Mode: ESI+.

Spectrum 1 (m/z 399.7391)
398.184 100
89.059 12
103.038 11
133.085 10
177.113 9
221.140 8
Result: By mass alone: 103.038 C4H7O3+, 89.059 C4H9O2+. Eluted at 198 s.

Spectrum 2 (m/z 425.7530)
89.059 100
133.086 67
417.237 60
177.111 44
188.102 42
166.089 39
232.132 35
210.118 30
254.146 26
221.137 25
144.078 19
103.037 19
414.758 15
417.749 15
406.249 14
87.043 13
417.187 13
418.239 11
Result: By mass alone: 133.086 C6H13O3+, 89.059 C4H9O2+, 87.043 C4H7O2+. Eluted at 199 s.

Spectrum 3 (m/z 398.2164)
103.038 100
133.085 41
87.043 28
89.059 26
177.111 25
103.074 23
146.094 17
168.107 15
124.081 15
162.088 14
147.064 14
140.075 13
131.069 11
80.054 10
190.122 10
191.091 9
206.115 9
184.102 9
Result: Probably not a sample metabolite as such: magnesium adduct ion, MgC16H37NO6Cl+. Confidence 0.57. Eluted at 200 s.

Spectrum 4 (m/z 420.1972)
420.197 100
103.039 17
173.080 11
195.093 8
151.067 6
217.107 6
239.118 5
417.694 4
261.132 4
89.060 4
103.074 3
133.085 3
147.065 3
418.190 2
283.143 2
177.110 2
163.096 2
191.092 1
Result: Probably not a sample metabolite as such: magnesium adduct ion, MgC16H33N4O5Cl+. Confidence 0.52. Eluted at 200 s.

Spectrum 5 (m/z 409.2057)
103.038 100 C4H7O3+
173.080 25 C8H13O4+
89.060 19 C4H9O2+
195.091 17
151.066 16
133.085 15 C6H13O3+
103.075 14 C5H11O2+
217.104 12
147.065 11 C6H11O4+
177.112 9 C8H17O4+
87.043 8 C4H7O2+
235.117 7 C10H19O6+
239.117 7
102.067 5
191.091 5 C8H15O5+
163.094 4
162.088 4
279.143 4 C12H23O7+
Result: Best ion formula, uncertain: C18H33O10+. Confidence 0.81. Eluted at 201 s.

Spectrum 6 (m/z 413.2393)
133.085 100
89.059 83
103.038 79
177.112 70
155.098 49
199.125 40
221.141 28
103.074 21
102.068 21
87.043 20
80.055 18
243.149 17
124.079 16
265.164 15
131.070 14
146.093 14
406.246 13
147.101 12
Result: Probably not a sample metabolite as such: magnesium adduct ion, MgC15H39N3O6S+. Confidence 0.61. Eluted at 202 s.

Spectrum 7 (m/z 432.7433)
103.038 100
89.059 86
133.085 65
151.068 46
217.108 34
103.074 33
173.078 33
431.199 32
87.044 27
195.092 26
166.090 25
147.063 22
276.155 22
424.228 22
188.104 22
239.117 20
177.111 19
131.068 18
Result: By mass alone: 103.038 C4H7O3+, 89.059 C4H9O2+, 87.044 C4H7O2+. Eluted at 202 s.

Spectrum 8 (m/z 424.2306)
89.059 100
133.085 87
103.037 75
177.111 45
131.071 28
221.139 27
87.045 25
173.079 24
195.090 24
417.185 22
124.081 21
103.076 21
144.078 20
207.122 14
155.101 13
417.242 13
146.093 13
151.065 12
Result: Probably not a sample metabolite as such: magnesium adduct ion, MgC16H37N4O5Cl+. Confidence 0.66. Eluted at 202 s.

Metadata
Organism: Homo sapiens
Mass spectrometer: maXis impact HD
Study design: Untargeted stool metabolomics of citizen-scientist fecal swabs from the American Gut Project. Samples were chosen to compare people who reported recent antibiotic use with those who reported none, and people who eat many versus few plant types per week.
Material: stool (fecal swab)
Method: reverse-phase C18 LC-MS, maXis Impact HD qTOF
Extract: 90% ethanol-water
Project: American Gut Phase 1 - Metabolomics
Repository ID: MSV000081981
